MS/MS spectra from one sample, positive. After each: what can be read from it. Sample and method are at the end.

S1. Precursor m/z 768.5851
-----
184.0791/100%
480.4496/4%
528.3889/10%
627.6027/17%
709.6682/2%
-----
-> Ion formula probably C44H83NO7P+. A better scan would help confirm this. Much of the strong signal is not assigned to this ion. Elutes at 20.4 min.

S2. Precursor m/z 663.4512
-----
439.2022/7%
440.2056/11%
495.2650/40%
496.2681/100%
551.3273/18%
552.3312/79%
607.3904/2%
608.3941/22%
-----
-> [M+H]+ of C42H63O4P, probably Tris(2,4-di-tert-butylphenyl)phosphate, CC(C)(C)c1ccc(OP(=O)(Oc2ccc(C(C)(C)C)cc2C(C)(C)C)Oc2ccc(C(C)(C)C)cc2C(C)(C)C)c(C(C)(C)C)c1. Elutes at 21.1 min.

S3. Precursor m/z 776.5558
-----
184.0719/8% C5H15NO4P+
294.3019/2%
385.2460/33%
392.2690/100%
392.9427/2%
635.4644/3%
651.5148/7%
652.5294/5% C42H70NO4+
758.5415/15%
-----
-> Ion formula probably C45H79NO7P+. A better scan would help confirm this. Confidence 0.70. Elutes at 21.4 min.

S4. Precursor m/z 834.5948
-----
146.9815/36% C2H5NaO4P+
184.0730/4%
491.2528/3%
629.5497/20% C41H73O4+
651.5308/100%
775.5234/54% C43H77NaO8P+ (loss of C3H9N)
834.5969/32% C46H86NNaO8P+ (precursor)
-----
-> Ion formula probably C46H86NNaO8P+. Confidence 0.59. Elutes at 21.4 min.

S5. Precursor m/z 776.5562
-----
184.0689/8%
185.0774/2%
294.2828/2%
385.2543/33%
392.2828/100%
635.5491/5% C40H76O3P+
651.5173/8%
652.5285/7%
733.4888/7%
758.5723/14%
-----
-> Ion formula C45H79NO7P+; adduct and structure open. A better scan would help confirm this. Confidence 0.94. Elutes at 21.5 min.

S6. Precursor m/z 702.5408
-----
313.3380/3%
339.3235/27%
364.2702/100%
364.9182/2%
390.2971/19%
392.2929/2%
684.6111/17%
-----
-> Ion formula C39H77NO7P+; adduct and structure open. A better scan would help confirm this. Elutes at 21.6 min.

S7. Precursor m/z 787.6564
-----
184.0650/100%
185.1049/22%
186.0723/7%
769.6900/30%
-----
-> A weak lead: SM 40:2;O2, C45H89N2O6P, [M+H]+. The selected precursor is its M+2 isotope peak. Confidence 0.64. Elutes at 22.1 min.

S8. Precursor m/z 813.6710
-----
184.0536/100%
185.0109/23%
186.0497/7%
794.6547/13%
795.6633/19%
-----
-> Ion formula probably C47H92N2O6P+. The selected precursor is its M+2 isotope peak. Elutes at 22.2 min.

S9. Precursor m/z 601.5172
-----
93.0695/4% C7H9+
95.0852/19% C7H11+
97.1009/7% C7H13+
107.0853/5% C8H11+
109.1009/15% C8H13+
121.1010/10% C9H13+
123.1167/9% C9H15+
135.1168/11% C10H15+
137.1324/5% C10H17+
149.1324/7% C11H17+
163.1480/4% C12H19+
245.2263/5% C18H29+
247.2419/4% C18H31+
263.2369/13% C18H31O+
265.2524/7% C18H33O+
527.4824/9% C36H63O2+ (loss of C3H6O2)
545.4931/14% C36H65O3+ (loss of C3H4O)
601.5187/100% C39H69O4+ (precursor)
-----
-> Ion formula probably C39H69O4+. Confidence 0.85. Elutes at 22.4 min.

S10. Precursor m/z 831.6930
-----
124.9995/3%
184.0730/100% C5H15NO4P+
185.0766/9%
650.5840/2%
-----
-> C47H96N2O7P+; most likely C47H95N2O7P as [M+H]+. No structure assigned. Confidence 0.85. Elutes at 22.5 min.

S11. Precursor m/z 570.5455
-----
93.0694/3% C7H9+
95.0851/24% C7H11+
96.0917/3%
97.1011/7% C7H13+
107.0852/3% C8H11+
109.1009/16% C8H13+
111.1169/5% C8H15+
121.1009/13% C9H13+
123.1166/9% C9H15+
135.1167/13% C10H15+
137.1323/4% C10H17+
149.1323/6% C11H17+
158.1919/2%
207.2106/2% C15H27+
225.2209/15% C15H29O+
254.2856/8%
272.2962/17%
570.5468/100% C35H72NO4+ (precursor)
-----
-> Ion formula probably C35H72NO4+. A better scan would help confirm this. Confidence 0.63. Elutes at 22.6 min.

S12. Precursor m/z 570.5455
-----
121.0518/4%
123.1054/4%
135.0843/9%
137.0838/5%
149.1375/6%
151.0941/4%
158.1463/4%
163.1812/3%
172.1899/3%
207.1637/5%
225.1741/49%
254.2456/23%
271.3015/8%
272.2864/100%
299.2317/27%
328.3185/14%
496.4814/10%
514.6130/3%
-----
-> Ion formula probably C35H72NO4+. A better scan would help confirm this. Elutes at 22.6 min.

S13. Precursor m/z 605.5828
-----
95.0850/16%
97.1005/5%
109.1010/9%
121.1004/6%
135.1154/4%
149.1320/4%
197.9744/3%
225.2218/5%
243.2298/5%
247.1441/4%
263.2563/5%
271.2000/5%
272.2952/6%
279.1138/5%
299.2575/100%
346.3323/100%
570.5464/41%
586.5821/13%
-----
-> Mass differences fit H2O + NH3 to 570.5464. By mass alone: 121.1004 C9H13+, 109.1010 C8H13+, 95.0850 C7H11+. Elutes at 22.6 min.

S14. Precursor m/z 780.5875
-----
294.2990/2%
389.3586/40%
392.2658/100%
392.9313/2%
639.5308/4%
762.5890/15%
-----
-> Ion formula probably C45H83NO7P+. A better scan would help confirm this. Elutes at 22.6 min.

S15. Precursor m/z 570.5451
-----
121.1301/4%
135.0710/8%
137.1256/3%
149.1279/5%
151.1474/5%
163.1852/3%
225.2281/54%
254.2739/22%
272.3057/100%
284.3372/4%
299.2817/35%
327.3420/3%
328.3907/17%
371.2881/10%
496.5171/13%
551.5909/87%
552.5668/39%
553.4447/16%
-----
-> Ion formula probably C35H72NO4+. A better scan would help confirm this. Elutes at 22.7 min.

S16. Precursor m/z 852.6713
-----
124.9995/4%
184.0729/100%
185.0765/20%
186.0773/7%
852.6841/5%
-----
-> Probably PC O-42:5, C50H92NO7P, as [M+H]+. The selected precursor is its M+2 isotope peak. Confidence 0.75. Elutes at 22.8 min.

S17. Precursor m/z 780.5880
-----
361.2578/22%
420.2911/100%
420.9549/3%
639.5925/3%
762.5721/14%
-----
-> Ion formula probably C45H83NO7P+. A better scan would help confirm this. Elutes at 23.0 min.

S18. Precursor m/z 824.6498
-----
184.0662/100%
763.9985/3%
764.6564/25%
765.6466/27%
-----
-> Ion formula probably C48H91NO7P+. A better scan would help confirm this. Elutes at 23.0 min.

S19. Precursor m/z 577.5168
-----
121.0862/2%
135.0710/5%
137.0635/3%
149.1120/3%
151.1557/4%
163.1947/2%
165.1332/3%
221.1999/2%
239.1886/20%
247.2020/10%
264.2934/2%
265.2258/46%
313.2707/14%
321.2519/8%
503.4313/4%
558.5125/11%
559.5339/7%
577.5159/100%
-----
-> Ion formula C37H69O4+; adduct and structure open. A better scan would help confirm this. Elutes at 23.3 min.

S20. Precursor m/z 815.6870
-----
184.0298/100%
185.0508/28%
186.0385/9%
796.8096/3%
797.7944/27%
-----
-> A weak lead: SM 42:2;O2, C47H93N2O6P, [M+H]+. The selected precursor is its M+2 isotope peak. Confidence 0.57. Elutes at 23.4 min.

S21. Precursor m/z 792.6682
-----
252.2685/13% C17H34N+
264.2682/100% C18H34N+
265.2716/10%
282.2790/12% C18H36NO+
612.6076/2%
614.6229/4% C42H80NO+
630.6183/2%
-----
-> Probably HexCer 42:2;O2, C48H91NO8, as [M+H-H2O]+. Confidence 0.82. Elutes at 23.4 min.

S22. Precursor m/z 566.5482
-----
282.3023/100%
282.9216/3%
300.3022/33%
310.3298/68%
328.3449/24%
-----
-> Ion formula probably C36H72NO3+. A better scan would help confirm this. Much of the strong signal is not assigned to this ion. Elutes at 23.4 min.

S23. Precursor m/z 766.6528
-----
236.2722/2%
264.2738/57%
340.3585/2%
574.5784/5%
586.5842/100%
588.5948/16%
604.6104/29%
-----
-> Ion formula C46H88NO7+; adduct and structure open. A better scan would help confirm this. Elutes at 23.5 min.

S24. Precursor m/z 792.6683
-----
184.0731/9%
185.0768/3%
250.2528/11% C17H32N+
252.2683/3%
262.2527/100% C18H32N+
264.2681/25% C18H34N+
280.2632/11% C18H34NO+
282.2791/3%
368.3884/3%
612.6074/3%
614.6226/6% C42H80NO+
630.6177/3%
667.6193/3%
-----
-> A weak lead: HexCer 42:2;O2, C48H91NO8, [M+H-H2O]+. Confidence 0.61. Elutes at 23.6 min.

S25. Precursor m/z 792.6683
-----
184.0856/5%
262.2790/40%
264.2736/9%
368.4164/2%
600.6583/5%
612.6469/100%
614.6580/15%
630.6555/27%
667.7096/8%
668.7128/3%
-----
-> Ion formula C48H90NO7+; adduct and structure open. A better scan would help confirm this. Elutes at 23.6 min.

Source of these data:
Organism: Homo sapiens
Instrument: LTQ Velos ETD
Sample metadata: clinical group: undiagnosed disease network participant (proband or relative); method: LC-MS/MS lipidomics positive mode; material: blood plasma
Title: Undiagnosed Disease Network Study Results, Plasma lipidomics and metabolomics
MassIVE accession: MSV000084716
